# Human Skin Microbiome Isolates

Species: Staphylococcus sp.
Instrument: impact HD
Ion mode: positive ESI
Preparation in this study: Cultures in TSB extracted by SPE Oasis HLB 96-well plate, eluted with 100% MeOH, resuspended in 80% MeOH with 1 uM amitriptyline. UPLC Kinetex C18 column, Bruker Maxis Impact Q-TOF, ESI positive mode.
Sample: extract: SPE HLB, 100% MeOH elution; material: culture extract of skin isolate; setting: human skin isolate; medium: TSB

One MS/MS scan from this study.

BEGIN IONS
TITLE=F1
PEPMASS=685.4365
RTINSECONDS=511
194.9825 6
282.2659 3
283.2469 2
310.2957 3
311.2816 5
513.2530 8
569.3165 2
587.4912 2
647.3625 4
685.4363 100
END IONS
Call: The ion is C42H63NaO4P+. This ion alone may not settle the call.
